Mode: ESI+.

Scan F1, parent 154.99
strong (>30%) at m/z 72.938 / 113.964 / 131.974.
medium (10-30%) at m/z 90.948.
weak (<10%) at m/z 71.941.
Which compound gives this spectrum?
Likely inorganic or metal-containing ion. Elutes at 6.1 min.

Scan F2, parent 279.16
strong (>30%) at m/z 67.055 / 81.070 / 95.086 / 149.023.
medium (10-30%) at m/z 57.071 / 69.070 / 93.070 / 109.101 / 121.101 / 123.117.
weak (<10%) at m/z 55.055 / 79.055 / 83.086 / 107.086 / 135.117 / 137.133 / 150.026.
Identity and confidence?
Fragments with one fitting formula: 137.133 C10H17+, 123.117 C9H15+, 109.101 C8H13+, 107.086 C8H11+, 95.086 C7H11+, 93.070 C7H9+, 83.086 C6H11+, 81.070 C6H9+, 79.055 C6H7+, 69.070 C5H9+, 67.055 C5H7+. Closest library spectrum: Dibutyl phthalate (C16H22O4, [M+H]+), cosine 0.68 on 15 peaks; too weak to name it. Elutes at 6.1 min.

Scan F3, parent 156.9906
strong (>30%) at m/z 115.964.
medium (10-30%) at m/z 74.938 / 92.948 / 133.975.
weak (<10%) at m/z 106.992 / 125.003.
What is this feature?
Likely inorganic or metal-containing ion. Elutes at 6.1 min.

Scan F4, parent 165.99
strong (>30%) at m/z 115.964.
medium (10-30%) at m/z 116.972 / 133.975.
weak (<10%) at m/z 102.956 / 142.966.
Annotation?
Likely inorganic or metal-containing ion. Elutes at 6.1 min.

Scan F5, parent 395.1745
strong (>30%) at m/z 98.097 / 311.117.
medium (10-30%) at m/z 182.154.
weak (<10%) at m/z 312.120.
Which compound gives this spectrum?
Fragments with one fitting formula: 98.097 C6H12N+. Elutes at 6.1 min.

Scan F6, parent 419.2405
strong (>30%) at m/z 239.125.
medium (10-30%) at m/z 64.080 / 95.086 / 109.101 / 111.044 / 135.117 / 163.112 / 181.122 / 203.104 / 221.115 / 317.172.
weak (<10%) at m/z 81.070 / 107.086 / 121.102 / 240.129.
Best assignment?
Fragments with one fitting formula: 163.112 C11H15O+, 111.044 C6H7O2+, 109.101 C8H13+, 107.086 C8H11+, 95.086 C7H11+. Elutes at 6.1 min.

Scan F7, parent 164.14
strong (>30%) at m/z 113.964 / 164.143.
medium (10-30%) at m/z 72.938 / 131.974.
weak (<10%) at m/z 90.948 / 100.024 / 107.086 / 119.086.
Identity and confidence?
No confident match or formula. Elutes at 6.1 min.

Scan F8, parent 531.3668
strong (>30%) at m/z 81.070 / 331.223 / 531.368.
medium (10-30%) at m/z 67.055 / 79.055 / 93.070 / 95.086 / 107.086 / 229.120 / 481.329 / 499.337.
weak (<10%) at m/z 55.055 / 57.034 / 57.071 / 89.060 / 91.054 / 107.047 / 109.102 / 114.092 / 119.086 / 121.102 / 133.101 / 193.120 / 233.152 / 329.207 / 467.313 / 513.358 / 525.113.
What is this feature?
Fragments with one fitting formula: 119.086 C9H11+, 114.092 C6H12NO+, 109.102 C8H13+, 107.086 C8H11+, 95.086 C7H11+, 93.070 C7H9+, 91.054 C7H7+, 89.060 C4H9O2+, 81.070 C6H9+, 79.055 C6H7+, 67.055 C5H7+. Elutes at 6.1 min.

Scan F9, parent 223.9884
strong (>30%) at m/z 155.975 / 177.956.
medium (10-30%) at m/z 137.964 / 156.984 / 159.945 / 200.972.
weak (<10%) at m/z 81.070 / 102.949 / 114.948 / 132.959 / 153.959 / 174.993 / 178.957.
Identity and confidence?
Likely inorganic or metal-containing ion. Elutes at 6.1 min.

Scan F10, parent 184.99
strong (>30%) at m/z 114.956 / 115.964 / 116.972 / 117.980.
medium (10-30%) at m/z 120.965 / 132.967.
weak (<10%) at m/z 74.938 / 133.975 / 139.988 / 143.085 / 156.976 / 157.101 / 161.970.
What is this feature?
Likely inorganic or metal-containing ion. Elutes at 6.1 min.

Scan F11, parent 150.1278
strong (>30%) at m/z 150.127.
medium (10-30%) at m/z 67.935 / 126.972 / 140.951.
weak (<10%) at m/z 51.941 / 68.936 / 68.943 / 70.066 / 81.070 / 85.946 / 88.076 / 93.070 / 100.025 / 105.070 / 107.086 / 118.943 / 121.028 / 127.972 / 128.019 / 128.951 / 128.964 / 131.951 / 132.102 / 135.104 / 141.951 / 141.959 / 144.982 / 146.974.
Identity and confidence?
Fragments with one fitting formula: 107.086 C8H11+, 105.070 C8H9+, 93.070 C7H9+, 81.070 C6H9+, 70.066 C4H8N+. Elutes at 6.1 min.

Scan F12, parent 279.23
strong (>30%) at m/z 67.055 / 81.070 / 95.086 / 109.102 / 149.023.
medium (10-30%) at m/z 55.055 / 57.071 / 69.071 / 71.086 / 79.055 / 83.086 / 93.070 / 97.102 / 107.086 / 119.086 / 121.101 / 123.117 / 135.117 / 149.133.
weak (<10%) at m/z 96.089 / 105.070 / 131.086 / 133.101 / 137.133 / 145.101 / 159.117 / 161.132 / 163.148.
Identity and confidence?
Fragments with one fitting formula: 149.133 C11H17+, 97.102 C7H13+, 83.086 C6H11+, 79.055 C6H7+, 71.086 C5H11+, 69.071 C5H9+, 67.055 C5H7+, 55.055 C4H7+. Elutes at 6.2 min.

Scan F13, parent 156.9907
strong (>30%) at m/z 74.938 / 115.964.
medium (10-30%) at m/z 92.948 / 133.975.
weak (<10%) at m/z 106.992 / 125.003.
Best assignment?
Likely inorganic or metal-containing ion. Elutes at 6.2 min.

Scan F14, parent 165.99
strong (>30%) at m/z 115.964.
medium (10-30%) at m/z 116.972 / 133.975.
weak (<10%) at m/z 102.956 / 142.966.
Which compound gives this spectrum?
Likely inorganic or metal-containing ion. Elutes at 6.2 min.

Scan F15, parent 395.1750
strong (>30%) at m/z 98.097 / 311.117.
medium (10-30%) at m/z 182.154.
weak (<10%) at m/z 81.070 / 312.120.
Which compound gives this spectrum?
Fragments with one fitting formula: 98.097 C6H12N+. Elutes at 6.2 min.

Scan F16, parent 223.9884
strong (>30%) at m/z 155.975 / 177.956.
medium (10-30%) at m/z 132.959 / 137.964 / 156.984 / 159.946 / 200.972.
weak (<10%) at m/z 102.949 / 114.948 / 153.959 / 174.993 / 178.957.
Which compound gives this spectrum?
Likely inorganic or metal-containing ion. Elutes at 6.2 min.

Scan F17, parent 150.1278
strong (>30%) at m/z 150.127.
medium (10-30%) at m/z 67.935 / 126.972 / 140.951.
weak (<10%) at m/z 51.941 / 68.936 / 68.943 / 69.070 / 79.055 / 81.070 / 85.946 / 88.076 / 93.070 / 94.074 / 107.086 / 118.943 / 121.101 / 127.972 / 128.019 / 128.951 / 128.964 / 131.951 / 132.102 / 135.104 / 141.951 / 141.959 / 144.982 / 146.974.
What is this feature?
Fragments with one fitting formula: 107.086 C8H11+, 93.070 C7H9+, 81.070 C6H9+, 79.055 C6H7+, 69.070 C5H9+. Elutes at 6.2 min.

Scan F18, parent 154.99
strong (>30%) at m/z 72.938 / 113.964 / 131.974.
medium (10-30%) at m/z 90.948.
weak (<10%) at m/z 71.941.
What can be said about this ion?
Likely inorganic or metal-containing ion. Elutes at 6.2 min.

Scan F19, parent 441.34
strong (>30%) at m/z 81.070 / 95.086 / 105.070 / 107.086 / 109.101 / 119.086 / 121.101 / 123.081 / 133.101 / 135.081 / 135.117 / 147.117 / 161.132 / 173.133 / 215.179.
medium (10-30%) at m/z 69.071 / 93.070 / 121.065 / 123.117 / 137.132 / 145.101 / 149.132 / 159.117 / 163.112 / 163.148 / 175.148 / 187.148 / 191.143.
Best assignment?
Fragments with one fitting formula: 173.133 C13H17+, 163.148 C12H19+, 163.112 C11H15O+, 161.132 C12H17+, 159.117 C12H15+, 149.132 C11H17+, 137.132 C10H17+, 135.081 C9H11O+, 123.117 C9H15+, 123.081 C8H11O+, 121.065 C8H9O+, 119.086 C9H11+, 109.101 C8H13+, 107.086 C8H11+, 105.070 C8H9+, 95.086 C7H11+, 93.070 C7H9+, 81.070 C6H9+, 69.071 C5H9+. Elutes at 6.2 min.

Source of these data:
Species: Euphorbiaceae
Acquired on: Q-Exactive Plus
Preparation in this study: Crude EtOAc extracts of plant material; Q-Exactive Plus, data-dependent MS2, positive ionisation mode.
Study design: A collection of crude ethyl acetate extracts from New Caledonian Euphorbiaceae plant species, profiled by untargeted LC-MS/MS for natural product discovery and molecular networking. Each run is a different plant sample, so there is no designed comparison between conditions.
Extract: ethyl acetate
Material: plant crude extract
Setting: New Caledonia
Method: Q-Exactive Plus, ddMS2, positive mode
Project: New Caledonian Euphorbiaceae part1
